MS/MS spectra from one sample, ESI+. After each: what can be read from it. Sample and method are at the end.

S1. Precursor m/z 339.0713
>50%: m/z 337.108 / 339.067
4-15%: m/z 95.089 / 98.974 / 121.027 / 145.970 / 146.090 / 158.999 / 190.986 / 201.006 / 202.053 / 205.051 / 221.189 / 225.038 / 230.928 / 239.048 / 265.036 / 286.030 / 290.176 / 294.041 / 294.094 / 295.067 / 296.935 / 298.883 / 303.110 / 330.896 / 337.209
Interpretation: Best ion formula, uncertain: C13H16NaO9+. This ion alone may not settle the call. Elutes at 63 s.

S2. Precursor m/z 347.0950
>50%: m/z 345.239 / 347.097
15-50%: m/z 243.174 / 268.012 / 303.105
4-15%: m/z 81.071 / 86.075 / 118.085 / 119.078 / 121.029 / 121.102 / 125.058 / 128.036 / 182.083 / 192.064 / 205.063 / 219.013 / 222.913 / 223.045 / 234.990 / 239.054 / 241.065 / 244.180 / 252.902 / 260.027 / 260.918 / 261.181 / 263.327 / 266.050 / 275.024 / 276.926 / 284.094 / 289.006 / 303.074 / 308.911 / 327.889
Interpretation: Best ion formula, uncertain: C12H20NaO10+. This ion alone may not settle the call. Some main peaks are unassigned, so the spectrum may be mixed. Elutes at 58 s.

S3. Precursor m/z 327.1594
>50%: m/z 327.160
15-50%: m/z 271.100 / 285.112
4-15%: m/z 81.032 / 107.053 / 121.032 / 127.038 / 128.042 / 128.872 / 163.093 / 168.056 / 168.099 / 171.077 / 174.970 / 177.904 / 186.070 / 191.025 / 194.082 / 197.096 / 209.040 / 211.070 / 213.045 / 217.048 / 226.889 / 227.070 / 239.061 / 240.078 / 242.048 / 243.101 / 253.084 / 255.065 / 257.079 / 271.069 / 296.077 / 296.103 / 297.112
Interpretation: Composition C20H23O4+; not identified further. Elutes at 60 s.

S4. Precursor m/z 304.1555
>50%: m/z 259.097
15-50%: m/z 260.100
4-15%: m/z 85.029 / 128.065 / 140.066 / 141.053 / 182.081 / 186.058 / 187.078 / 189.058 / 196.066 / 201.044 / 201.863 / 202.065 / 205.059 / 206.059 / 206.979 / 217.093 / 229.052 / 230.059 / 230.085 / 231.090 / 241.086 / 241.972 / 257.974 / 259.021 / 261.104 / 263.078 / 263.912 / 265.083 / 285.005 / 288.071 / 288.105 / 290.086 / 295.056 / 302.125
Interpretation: Best ion formula, uncertain: C17H22NO4+. A better scan would help confirm this. Elutes at 60 s.
Peaks: 85.029 C4H5O2+ | 182.081 C9H12NO3+ | 202.065 C15H8N+ | 206.059 C14H8NO+ (C3H14O3 lost) | 241.086 C15H13O3+ (C2H9NO lost) | 259.097 C15H15O4+ (C2H7N lost)

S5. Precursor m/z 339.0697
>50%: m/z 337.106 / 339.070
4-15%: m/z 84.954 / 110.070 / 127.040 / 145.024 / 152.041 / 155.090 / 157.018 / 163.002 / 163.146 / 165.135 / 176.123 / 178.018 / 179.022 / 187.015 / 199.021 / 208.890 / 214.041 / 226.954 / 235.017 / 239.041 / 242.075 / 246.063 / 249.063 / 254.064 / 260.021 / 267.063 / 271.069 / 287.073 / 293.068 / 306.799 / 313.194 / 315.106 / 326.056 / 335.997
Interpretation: Composition C13H16NaO9+; not identified further. This ion alone may not settle the call. Elutes at 62 s.

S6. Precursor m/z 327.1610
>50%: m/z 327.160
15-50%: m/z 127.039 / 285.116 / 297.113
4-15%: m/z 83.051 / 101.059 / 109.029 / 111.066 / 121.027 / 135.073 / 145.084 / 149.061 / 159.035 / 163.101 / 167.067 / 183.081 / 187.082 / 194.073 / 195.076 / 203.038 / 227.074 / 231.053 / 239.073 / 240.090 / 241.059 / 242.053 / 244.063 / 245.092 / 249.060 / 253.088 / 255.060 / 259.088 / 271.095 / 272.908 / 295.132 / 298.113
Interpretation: Best ion formula, uncertain: C20H23O4+. Elutes at 64 s.

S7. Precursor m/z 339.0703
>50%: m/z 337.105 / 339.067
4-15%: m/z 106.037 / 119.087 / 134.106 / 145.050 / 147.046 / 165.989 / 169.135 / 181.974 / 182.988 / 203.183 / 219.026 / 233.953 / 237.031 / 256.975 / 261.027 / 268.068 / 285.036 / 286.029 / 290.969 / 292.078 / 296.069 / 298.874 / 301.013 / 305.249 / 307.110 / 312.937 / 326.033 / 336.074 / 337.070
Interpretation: Best ion formula, uncertain: C13H16NaO9+. This ion alone may not settle the call. Elutes at 61 s.

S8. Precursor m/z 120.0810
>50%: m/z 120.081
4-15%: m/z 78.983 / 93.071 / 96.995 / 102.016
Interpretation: Best ion formula, uncertain: C8H10N+. Elutes at 46 s.

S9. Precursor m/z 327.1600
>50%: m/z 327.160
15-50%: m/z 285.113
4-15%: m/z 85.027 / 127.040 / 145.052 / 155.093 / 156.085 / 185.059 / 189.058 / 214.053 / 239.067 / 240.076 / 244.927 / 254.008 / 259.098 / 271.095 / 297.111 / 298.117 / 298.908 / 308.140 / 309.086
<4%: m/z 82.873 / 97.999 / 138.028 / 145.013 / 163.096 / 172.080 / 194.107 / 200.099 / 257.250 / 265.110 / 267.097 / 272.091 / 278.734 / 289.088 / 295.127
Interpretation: Ion C20H23O4+, likely [M+H]+ of C20H22O4; structure open. Elutes at 63 s.

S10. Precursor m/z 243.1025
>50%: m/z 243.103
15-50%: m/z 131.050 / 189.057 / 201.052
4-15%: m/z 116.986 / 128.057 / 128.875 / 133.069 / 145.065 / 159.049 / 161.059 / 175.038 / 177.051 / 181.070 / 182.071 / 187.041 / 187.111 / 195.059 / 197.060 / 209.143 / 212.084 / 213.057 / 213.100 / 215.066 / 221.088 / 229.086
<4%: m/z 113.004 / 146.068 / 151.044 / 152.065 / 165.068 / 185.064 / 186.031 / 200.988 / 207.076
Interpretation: Composition C15H15O3+; not identified further. Elutes at 45 s.

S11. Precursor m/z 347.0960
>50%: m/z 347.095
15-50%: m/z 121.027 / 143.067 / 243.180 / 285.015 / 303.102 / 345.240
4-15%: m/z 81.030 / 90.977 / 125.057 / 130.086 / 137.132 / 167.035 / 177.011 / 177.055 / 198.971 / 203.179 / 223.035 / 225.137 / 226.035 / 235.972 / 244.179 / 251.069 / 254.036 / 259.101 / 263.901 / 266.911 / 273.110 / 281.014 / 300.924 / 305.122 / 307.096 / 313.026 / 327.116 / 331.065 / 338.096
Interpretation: Best ion formula, uncertain: C12H20NaO10+. This ion alone may not settle the call. Elutes at 61 s.

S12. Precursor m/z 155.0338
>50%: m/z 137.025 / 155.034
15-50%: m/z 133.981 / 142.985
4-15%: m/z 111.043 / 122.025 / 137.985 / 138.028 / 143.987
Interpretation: Ion C7H7O4+, likely [M+H]+ of C7H6O4; structure open. Class: Benzene and substituted derivatives. A better scan would help confirm this. Elutes at 60 s.
Peaks: 111.043 C6H7O2+ (CO2 lost) | 137.025 C7H5O3+ (H2O lost) | 155.034 C7H7O4+ precursor
Candidates for C7H6O4 [M+H]+, with the chance of each: 2,5-dihydroxybenzoic acid, O=C(O)c1cc(O)ccc1O (8%) | 2,3-Dihydroxybenzoic acid, O=C(O)c1cccc(O)c1O (7%) | 2,4-Dihydroxybenzoic acid, O=C(O)c1ccc(O)cc1O (6%) | 2,6-Dihydroxybenzoic acid, O=C(O)c1c(O)cccc1O (3%) | something else (76%)

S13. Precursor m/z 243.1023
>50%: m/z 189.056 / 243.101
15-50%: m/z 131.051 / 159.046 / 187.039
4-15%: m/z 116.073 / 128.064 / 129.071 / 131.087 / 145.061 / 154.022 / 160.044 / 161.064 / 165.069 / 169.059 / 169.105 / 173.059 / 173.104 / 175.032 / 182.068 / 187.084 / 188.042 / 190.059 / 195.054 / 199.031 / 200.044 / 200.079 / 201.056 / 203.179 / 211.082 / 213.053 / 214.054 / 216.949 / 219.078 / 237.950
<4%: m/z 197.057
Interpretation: Composition C15H15O3+; not identified further. Elutes at 46 s.

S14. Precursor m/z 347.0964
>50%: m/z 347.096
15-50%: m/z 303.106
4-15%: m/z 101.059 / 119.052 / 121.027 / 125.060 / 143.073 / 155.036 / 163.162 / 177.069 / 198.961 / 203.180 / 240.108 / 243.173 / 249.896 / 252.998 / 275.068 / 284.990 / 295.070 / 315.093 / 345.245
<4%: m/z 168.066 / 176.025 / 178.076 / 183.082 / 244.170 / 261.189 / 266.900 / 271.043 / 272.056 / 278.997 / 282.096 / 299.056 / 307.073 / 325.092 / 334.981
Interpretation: Best ion formula, uncertain: C12H20NaO10+. This ion alone may not settle the call. Elutes at 64 s.

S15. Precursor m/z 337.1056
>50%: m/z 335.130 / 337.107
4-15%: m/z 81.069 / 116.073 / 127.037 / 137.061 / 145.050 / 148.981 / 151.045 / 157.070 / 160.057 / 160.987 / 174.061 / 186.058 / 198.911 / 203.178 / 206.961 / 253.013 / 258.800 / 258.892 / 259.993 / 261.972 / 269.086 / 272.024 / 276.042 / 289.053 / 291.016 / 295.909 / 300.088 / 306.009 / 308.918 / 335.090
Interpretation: Best ion formula, uncertain: C18H18NaO5+. This ion alone may not settle the call. Elutes at 47 s.

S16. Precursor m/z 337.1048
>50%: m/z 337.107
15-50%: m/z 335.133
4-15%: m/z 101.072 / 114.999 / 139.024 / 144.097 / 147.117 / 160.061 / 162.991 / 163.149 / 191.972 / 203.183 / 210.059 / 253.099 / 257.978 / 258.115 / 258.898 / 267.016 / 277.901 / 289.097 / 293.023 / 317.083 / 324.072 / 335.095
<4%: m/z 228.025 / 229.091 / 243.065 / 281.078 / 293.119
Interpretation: Best ion formula, uncertain: C18H18NaO5+. This ion alone may not settle the call. Elutes at 49 s.

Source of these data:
Source: Citrus sinensis
Acquired on: maXis 4G
Preparation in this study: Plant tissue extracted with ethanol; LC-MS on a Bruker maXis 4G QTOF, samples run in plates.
Strain: Parson Brown
Material: Leaf
Hlb disease rating: 3
Genotype: rootstock: Sour Orange
Health: Non-Survivor
Title: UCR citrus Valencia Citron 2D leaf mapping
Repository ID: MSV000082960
